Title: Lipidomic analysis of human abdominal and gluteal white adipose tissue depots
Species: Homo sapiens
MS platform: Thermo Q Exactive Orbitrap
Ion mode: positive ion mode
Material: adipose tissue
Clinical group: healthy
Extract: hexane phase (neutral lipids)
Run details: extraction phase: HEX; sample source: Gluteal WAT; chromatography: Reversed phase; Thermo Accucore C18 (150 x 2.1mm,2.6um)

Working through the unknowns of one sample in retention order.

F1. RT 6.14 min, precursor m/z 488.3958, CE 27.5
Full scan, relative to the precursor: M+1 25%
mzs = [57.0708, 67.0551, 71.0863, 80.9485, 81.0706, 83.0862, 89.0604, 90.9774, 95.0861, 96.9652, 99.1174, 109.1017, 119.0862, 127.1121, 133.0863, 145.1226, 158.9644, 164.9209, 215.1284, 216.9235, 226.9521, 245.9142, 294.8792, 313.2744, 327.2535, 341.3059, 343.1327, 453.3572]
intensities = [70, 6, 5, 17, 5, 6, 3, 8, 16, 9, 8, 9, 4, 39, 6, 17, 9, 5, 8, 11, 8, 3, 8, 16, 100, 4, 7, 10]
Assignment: Ion formula probably C27H54NO6+.
Fragment ions: 327.2535 C19H35O4+ | 313.2744 C19H37O3+ | 215.1284 C11H19O4+ | 145.1226 C8H17O2+ | 127.1121 C8H15O+ | 119.0862 C9H11+ | 109.1017 C8H13+ | 99.1174 C7H15+ | 95.0861 C7H11+ | 83.0862 C6H11+ | 81.0706 C6H9+ | 71.0863 C5H11+ | 67.0551 C5H7+ | 57.0708 C4H9+

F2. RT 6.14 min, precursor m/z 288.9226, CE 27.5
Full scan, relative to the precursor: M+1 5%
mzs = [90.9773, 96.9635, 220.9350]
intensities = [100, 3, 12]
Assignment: Reads as inorganic or metal-containing ion. This scan alone may not settle the call. Confidence 0.78.

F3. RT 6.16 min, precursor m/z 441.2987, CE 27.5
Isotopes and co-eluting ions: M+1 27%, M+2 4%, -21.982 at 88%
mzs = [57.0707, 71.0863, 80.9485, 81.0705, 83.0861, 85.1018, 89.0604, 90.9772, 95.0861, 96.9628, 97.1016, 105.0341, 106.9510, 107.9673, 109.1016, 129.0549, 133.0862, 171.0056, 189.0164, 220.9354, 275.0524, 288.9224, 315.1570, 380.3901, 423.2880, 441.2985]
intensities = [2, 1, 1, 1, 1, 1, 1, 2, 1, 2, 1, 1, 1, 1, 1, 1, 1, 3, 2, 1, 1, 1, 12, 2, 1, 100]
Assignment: Likely Diisononyl phthalate, CC(C)CCCCCCOC(=O)c1ccccc1C(=O)OCCCCCCC(C)C or a close isomer (C26H42O4, [M+Na]+). Confidence 0.81.
Fragment ions: 441.2985 C26H42NaO4+ (precursor) | 423.2880 C26H40NaO3+ (loss of H2O) | 315.1570 C17H24NaO4+ | 189.0164 C8H6NaO4+ | 129.0549 C6H9O3+ | 109.1016 C8H13+ | 105.0341 C7H5O+ | 97.1016 C7H13+ | 95.0861 C7H11+ | 85.1018 C6H13+ | 83.0861 C6H11+ | 81.0705 C6H9+ | 71.0863 C5H11+ | 57.0707 C4H9+
Candidates for C26H42O4 [M+Na]+, with the chance of each: Diisononyl phthalate, CC(C)CCCCCCOC(=O)c1ccccc1C(=O)OCCCCCCC(C)C (81%) | Bis(3,5,5-trimethylhexyl) phthalate, CC(CCOC(=O)c1ccccc1C(=O)OCCC(C)CC(C)(C)C)CC(C)(C)C (5%) | Dinonyl phthalate, CCCCCCCCCOC(=O)c1ccccc1C(=O)OCCCCCCCCC (4%) | other (10%)

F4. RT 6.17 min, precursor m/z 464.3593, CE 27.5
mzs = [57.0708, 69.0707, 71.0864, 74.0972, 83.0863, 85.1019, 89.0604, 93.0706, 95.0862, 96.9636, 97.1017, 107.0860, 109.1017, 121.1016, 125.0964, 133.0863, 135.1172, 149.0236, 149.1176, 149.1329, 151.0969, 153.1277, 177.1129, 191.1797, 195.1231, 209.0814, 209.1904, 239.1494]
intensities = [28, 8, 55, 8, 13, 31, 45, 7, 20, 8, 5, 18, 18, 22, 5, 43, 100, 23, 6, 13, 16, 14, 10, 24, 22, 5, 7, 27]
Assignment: Ion formula probably C24H50NO7+. The call may need more than this one scan. Confidence 0.81. The spectrum may be mixed.
Fragment ions: 239.1494 C10H23O6+ | 209.1904 C14H25O+ | 209.0814 C11H13O4+ | 195.1231 C8H19O5+ | 191.1797 C14H23+ | 153.1277 C10H17O+ | 151.0969 C6H15O4+ | 149.0236 C8H5O3+ | 125.0964 C8H13O+ | 109.1017 C8H13+ | 107.0860 C8H11+ | 97.1017 C7H13+ | 95.0862 C7H11+ | 93.0706 C7H9+ | 85.1019 C6H13+ | 83.0863 C6H11+ | 71.0864 C5H11+ | 69.0707 C5H9+ | 57.0708 C4H9+
Candidates for C24H46O7 [M+NH4]+, with the chance of each: Tetraethylene glycol di(2-ethylhexanoate), CCCCC(CC)C(=O)OCCOCCOCCOCCOC(=O)C(CC)CCCC (48%) | 2-[2-[2-(2-octanoyloxyethoxy)ethoxy]ethoxy]ethyl octanoate, CCCCCCCC(=O)OCCOCCOCCOCCOC(=O)CCCCCCC (3%) | other (49%)

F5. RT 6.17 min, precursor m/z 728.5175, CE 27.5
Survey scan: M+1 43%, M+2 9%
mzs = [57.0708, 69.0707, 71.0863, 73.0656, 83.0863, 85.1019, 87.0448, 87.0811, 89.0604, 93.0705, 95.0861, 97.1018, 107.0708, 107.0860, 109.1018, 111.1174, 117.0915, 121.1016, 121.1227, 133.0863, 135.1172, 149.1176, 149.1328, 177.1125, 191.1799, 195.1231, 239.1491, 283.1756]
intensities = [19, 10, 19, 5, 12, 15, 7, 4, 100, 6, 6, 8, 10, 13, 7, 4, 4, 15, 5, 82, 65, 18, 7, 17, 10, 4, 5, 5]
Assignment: Ion formula probably C36H74NO13+. The call may need more than this one scan. Confidence 0.81.
Fragment ions: 283.1756 C12H27O7+ | 239.1491 C10H23O6+ | 195.1231 C8H19O5+ | 191.1799 C14H23+ | 177.1125 C8H17O4+ | 133.0863 C6H13O3+ | 117.0915 C6H13O2+ | 111.1174 C8H15+ | 109.1018 C8H13+ | 107.0860 C8H11+ | 107.0708 C4H11O3+ | 97.1018 C7H13+ | 95.0861 C7H11+ | 93.0705 C7H9+ | 89.0604 C4H9O2+ | 87.0448 C4H7O2+ | 85.1019 C6H13+ | 83.0863 C6H11+ | 73.0656 C4H9O+ | 71.0863 C5H11+ | 69.0707 C5H9+ | 57.0708 C4H9+
Candidates for C36H70O13 [M+NH4]+, with the chance of each: CCCCCCCCCC(=O)OCCOCCOCCOCCOCCOCCOCCOCCOCCOCCOC(=O)CCCCC (12%) | CCCCC(CC)C(=O)OCCOCCOCCOCCOCCOCCOCCOCCOCCOCCOC(=O)C(CC)CCCC (8%) | CCCCCCCC(=O)OCCOCCOCCOCCOCCOCCOCCOCCOCCOCCOC(=O)C(CC)CCCC (4%) | other (76%)

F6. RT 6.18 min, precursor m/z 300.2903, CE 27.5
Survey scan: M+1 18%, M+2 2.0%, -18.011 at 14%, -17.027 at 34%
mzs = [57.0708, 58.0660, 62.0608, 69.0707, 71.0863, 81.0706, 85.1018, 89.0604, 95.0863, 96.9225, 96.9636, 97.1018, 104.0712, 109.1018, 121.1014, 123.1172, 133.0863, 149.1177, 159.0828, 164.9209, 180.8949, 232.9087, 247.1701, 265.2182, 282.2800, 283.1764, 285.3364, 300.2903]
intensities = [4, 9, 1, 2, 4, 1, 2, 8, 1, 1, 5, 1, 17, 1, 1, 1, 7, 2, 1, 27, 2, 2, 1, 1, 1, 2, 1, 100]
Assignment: The ion is C18H38NO2+. Confidence 0.99.
Fragment ions: 300.2903 C18H38NO2+ (precursor) | 282.2800 C18H36NO+ (loss of H2O) | 109.1018 C8H13+ | 104.0712 C4H10NO2+ | 85.1018 C6H13+ | 81.0706 C6H9+ | 71.0863 C5H11+ | 69.0707 C5H9+ | 62.0608 C2H8NO+ | 58.0660 C3H8N+ | 57.0708 C4H9+

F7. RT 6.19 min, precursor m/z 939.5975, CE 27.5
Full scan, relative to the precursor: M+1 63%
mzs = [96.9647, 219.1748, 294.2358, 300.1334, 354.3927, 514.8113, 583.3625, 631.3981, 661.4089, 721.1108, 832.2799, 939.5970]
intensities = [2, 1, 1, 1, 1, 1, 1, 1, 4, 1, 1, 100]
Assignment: Tentatively CC(C)(C)c1cc(CCC(=O)OCC(CO)(COC(=O)CCc2cc(C(C)(C)C)c(O)c(C(C)(C)C)c2)COC(=O)CCc2cc(C(C)(C)C)c(O)c(C(C)(C)C)c2)cc(C(C)(C)C)c1O (C56H84O10, [M+Na]+). Confidence 0.70.
Fragment ions: 939.5970 C56H84NaO10+ (precursor) | 661.4089 C39H58NaO7+ | 631.3981 C38H56NaO6+ | 583.3625 C33H52NaO7+ | 294.2358 C22H30+• | 219.1748 C15H23O+
Candidates for C56H84O10 [M+Na]+, with the chance of each: CC(C)(C)c1cc(CCC(=O)OCC(CO)(COC(=O)CCc2cc(C(C)(C)C)c(O)c(C(C)(C)C)c2)COC(=O)CCc2cc(C(C)(C)C)c(O)c(C(C)(C)C)c2)cc(C(C)(C)C)c1O (70%) | other (30%)

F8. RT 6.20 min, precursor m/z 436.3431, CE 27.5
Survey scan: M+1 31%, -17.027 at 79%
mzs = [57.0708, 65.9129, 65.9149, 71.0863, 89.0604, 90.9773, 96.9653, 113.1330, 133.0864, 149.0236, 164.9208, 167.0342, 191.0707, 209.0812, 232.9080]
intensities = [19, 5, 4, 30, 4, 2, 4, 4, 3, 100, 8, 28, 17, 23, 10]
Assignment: Tentatively Diisononyl phthalate, CC(C)CCCCCCOC(=O)c1ccccc1C(=O)OCCCCCCC(C)C or a related isomer (C26H42O4, [M+NH4]+). Confidence 0.67.
Fragment ions: 209.0812 C11H13O4+ | 191.0707 C11H11O3+ | 167.0342 C8H7O4+ | 149.0236 C8H5O3+ | 71.0863 C5H11+ | 57.0708 C4H9+
Candidates for C26H42O4 [M+NH4]+, with the chance of each: Diisononyl phthalate, CC(C)CCCCCCOC(=O)c1ccccc1C(=O)OCCCCCCC(C)C (27%) | 3-O-pentadecyl 1-O-propyl benzene-1,3-dicarboxylate, CCCCCCCCCCCCCCCOC(=O)c1cccc(C(=O)OCCC)c1 (3%) | Dinonyl phthalate, CCCCCCCCCOC(=O)c1ccccc1C(=O)OCCCCCCCCC (3%) | Octyl decyl phthalate, CCCCCCCCCCOC(=O)c1ccccc1C(=O)OCCCCCCCC (3%) | other (64%)

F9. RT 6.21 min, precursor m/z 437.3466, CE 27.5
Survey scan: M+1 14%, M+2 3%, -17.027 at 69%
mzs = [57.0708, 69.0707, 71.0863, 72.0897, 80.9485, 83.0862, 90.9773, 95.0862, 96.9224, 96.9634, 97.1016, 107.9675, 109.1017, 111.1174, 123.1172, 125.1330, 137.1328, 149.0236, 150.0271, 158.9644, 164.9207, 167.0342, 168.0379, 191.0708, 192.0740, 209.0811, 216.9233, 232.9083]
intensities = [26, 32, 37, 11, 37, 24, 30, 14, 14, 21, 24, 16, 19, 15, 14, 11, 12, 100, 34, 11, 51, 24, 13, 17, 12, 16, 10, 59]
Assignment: Tentatively Diisononyl phthalate, CC(C)CCCCCCOC(=O)c1ccccc1C(=O)OCCCCCCC(C)C or a related isomer (C26H42O4, [M+NH4]+). What was isolated is the M+1 isotope of that ion. Confidence 0.63.

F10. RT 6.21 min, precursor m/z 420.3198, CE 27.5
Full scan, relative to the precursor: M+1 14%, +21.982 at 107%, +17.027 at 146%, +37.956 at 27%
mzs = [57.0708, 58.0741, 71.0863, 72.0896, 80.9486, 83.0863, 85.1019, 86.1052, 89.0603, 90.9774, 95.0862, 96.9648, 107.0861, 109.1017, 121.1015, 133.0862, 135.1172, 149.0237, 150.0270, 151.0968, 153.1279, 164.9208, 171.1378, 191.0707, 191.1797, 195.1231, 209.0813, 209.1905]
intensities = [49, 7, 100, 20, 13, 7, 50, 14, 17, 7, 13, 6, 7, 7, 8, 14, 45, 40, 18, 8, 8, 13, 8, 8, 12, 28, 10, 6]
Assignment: Tentatively Diisononyl phthalate, CC(C)CCCCCCOC(=O)c1ccccc1C(=O)OCCCCCCC(C)C or a related isomer (C26H42O4, [M+H]+). What was isolated is the M+1 isotope of that ion. Confidence 0.52.

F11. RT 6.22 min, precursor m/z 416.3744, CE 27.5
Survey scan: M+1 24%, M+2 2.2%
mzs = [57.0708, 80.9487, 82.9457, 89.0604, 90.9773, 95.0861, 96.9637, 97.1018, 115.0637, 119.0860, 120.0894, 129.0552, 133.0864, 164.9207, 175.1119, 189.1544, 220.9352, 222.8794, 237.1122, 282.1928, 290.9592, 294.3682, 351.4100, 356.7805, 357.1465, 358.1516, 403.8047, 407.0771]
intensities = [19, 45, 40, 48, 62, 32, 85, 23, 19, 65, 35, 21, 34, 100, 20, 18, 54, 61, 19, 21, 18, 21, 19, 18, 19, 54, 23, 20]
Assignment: Ion formula probably C24H50NO4+. Some main peaks are unassigned, so the spectrum may be mixed.

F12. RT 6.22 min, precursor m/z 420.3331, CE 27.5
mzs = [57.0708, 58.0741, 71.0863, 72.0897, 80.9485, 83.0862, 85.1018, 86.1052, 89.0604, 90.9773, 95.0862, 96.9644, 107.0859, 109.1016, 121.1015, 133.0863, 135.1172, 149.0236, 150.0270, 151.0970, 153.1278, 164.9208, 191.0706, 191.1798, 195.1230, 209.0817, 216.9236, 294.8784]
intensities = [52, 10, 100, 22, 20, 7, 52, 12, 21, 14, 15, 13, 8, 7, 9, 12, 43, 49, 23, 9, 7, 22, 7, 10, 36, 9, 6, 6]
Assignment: Ion formula probably C22H46NO6+. Confidence 0.62. The spectrum may be mixed.
Fragment ions: 195.1230 C8H19O5+ | 191.1798 C14H23+ | 153.1278 C10H17O+ | 151.0970 C6H15O4+ | 109.1016 C8H13+ | 107.0859 C8H11+ | 95.0862 C7H11+ | 85.1018 C6H13+ | 83.0862 C6H11+ | 71.0863 C5H11+ | 57.0708 C4H9+

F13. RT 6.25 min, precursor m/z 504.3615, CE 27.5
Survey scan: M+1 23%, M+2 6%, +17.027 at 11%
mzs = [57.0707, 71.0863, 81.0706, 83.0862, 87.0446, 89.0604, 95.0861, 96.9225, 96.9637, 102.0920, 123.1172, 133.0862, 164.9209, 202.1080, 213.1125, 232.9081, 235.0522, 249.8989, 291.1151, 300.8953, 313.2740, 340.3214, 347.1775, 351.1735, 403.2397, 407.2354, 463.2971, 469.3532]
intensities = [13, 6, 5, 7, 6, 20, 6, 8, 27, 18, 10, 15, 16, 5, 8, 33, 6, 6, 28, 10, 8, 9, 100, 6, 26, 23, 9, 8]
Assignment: Low-mass fragments fit 133.0862 C6H13O3+, 102.0920 C5H12NO+, 95.0861 C7H11+, 89.0604 C4H9O2+, 87.0446 C4H7O2+, 83.0862 C6H11+, 81.0706 C6H9+, 71.0863 C5H11+, 57.0707 C4H9+. Commonly read as 133.0862 (polyethylene glycol unit), 89.0604 (polyethylene glycol unit), though other structures fit.

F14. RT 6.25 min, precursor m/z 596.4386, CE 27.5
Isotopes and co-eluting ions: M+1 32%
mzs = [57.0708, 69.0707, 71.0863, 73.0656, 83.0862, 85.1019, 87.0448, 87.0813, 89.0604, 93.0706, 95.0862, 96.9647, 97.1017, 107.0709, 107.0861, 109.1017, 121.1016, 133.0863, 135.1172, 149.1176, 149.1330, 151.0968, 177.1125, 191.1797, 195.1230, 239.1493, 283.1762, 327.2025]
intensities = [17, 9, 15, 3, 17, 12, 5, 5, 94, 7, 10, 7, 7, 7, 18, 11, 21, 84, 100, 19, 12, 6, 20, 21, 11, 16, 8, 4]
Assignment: Ion formula probably C30H62NO10+. Confidence 0.52.
Fragment ions: 283.1762 C12H27O7+ | 239.1493 C10H23O6+ | 195.1230 C8H19O5+ | 191.1797 C14H23+ | 177.1125 C8H17O4+ | 151.0968 C6H15O4+ | 133.0863 C6H13O3+ | 109.1017 C8H13+ | 107.0861 C8H11+ | 107.0709 C4H11O3+ | 97.1017 C7H13+ | 95.0862 C7H11+ | 93.0706 C7H9+ | 89.0604 C4H9O2+ | 87.0813 C5H11O+ | 87.0448 C4H7O2+ | 85.1019 C6H13+ | 83.0862 C6H11+ | 71.0863 C5H11+ | 69.0707 C5H9+ | 57.0708 C4H9+

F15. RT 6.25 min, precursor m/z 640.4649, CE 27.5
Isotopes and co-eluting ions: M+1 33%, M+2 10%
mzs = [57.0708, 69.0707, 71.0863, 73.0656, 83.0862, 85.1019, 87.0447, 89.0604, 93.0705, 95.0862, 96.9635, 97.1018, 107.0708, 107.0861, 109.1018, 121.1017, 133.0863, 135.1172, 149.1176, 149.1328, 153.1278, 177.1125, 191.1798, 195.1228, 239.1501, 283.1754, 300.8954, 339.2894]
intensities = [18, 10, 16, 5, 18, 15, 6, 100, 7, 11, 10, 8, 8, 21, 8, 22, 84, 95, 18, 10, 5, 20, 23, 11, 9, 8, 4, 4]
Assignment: Ion formula probably C32H66NO11+. The call may need more than this one scan. Confidence 0.79.
Fragment ions: 239.1501 C10H23O6+ | 195.1228 C8H19O5+ | 191.1798 C14H23+ | 177.1125 C8H17O4+ | 153.1278 C10H17O+ | 133.0863 C6H13O3+ | 109.1018 C8H13+ | 107.0861 C8H11+ | 107.0708 C4H11O3+ | 97.1018 C7H13+ | 95.0862 C7H11+ | 93.0705 C7H9+ | 89.0604 C4H9O2+ | 87.0447 C4H7O2+ | 85.1019 C6H13+ | 83.0862 C6H11+ | 73.0656 C4H9O+ | 71.0863 C5H11+ | 69.0707 C5H9+ | 57.0708 C4H9+

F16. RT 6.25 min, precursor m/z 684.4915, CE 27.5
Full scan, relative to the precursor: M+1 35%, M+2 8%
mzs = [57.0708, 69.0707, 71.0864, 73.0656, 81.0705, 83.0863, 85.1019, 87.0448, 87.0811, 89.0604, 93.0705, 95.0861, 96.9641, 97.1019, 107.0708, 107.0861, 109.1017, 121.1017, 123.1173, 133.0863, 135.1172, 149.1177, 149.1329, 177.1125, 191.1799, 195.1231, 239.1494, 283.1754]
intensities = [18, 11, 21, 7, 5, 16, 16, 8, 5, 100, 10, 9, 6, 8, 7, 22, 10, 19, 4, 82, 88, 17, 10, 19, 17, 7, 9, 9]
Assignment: Ion formula probably C34H70NO12+. Confidence 0.70.
Fragment ions: 239.1494 C10H23O6+ | 195.1231 C8H19O5+ | 191.1799 C14H23+ | 177.1125 C8H17O4+ | 133.0863 C6H13O3+ | 109.1017 C8H13+ | 107.0861 C8H11+ | 107.0708 C4H11O3+ | 97.1019 C7H13+ | 95.0861 C7H11+ | 93.0705 C7H9+ | 89.0604 C4H9O2+ | 87.0811 C5H11O+ | 87.0448 C4H7O2+ | 85.1019 C6H13+ | 83.0863 C6H11+ | 81.0705 C6H9+ | 73.0656 C4H9O+ | 71.0864 C5H11+ | 69.0707 C5H9+ | 57.0708 C4H9+
Candidates for C34H66O12 [M+NH4]+, with the chance of each: CC(C)CC(C)(C#CC(C)(CC(C)C)OCCOCCOCCOCCOCCO)OCCOCCOCCOCCOCCO (35%) | other (65%)

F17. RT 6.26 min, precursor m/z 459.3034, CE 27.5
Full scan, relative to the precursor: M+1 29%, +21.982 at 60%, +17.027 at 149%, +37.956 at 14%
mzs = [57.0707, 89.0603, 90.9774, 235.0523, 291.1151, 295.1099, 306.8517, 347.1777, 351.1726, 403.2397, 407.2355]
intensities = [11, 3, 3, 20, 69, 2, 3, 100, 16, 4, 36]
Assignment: Tentatively bis(2,4-ditert-butylphenyl) hydrogen phosphite, CC(C)(C)c1ccc(OP(O)Oc2ccc(C(C)(C)C)cc2C(C)(C)C)c(C(C)(C)C)c1 (C28H43O3P, [M+H]+). Confidence 0.60.
Fragment ions: 347.1777 C20H28O3P+ | 291.1151 C16H20O3P+ | 235.0523 C12H12O3P+ | 57.0707 C4H9+
Candidates for C28H43O3P [M+H]+, with the chance of each: bis(2,4-ditert-butylphenyl) hydrogen phosphite, CC(C)(C)c1ccc(OP(O)Oc2ccc(C(C)(C)C)cc2C(C)(C)C)c(C(C)(C)C)c1 (60%) | other (40%)

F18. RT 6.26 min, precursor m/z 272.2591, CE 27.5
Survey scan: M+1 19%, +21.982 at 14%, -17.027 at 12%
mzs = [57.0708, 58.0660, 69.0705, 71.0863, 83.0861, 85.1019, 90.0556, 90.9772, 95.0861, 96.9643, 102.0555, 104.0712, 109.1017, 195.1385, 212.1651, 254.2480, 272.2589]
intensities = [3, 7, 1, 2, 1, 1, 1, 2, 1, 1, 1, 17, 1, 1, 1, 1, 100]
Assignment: Tentatively 2-(Dodecyldimethylammonio)acetate, CCCCCCCCCCCC[N+](C)(C)CC(=O)[O-] or a related isomer (C16H33NO2, [M+H]+). Confidence 0.69.
Fragment ions: 272.2589 C16H34NO2+ (precursor) | 109.1017 C8H13+ | 104.0712 C4H10NO2+ | 90.0556 C3H8NO2+ | 85.1019 C6H13+ | 71.0863 C5H11+ | 58.0660 C3H8N+ | 57.0708 C4H9+
Candidates for C16H33NO2 [M+H]+, with the chance of each: 2-(Dodecyldimethylammonio)acetate, CCCCCCCCCCCC[N+](C)(C)CC(=O)[O-] (69%) | other (31%)

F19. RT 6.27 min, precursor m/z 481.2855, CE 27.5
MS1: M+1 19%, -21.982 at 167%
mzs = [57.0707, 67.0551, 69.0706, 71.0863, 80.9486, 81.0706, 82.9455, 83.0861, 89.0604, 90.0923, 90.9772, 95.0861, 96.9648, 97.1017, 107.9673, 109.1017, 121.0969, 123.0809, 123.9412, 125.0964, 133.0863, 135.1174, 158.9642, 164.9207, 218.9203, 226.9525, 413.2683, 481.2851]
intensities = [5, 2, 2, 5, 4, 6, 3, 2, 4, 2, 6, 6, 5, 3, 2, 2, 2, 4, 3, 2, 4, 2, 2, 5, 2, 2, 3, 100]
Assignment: Ion formula probably C28H43NaO3P+. Another ion of the same compound would help confirm this.
